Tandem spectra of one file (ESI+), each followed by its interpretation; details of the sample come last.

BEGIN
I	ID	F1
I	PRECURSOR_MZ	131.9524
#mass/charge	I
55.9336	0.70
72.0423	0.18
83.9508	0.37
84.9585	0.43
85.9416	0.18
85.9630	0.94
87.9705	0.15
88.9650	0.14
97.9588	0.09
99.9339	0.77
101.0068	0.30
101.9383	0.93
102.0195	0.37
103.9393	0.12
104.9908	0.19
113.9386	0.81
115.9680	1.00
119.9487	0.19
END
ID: Likely inorganic or metal-containing ion. Retention 5.7 min.

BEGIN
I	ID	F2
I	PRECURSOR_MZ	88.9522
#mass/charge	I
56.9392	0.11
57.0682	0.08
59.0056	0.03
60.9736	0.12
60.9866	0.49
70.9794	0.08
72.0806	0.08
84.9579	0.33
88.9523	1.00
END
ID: Likely inorganic or metal-containing ion. Retention 5.6 min.

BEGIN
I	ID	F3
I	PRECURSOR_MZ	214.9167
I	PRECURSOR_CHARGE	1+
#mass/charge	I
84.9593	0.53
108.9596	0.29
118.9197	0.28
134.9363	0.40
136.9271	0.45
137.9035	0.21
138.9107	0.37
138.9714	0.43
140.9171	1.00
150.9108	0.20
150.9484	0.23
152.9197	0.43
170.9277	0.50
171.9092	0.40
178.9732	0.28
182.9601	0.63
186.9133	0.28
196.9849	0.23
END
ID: Likely inorganic or metal-containing ion. This scan alone may not settle the call. Retention 5.8 min.

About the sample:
Acquired on: 6545 Q-TOF LC/MS
Run type: blank
Project: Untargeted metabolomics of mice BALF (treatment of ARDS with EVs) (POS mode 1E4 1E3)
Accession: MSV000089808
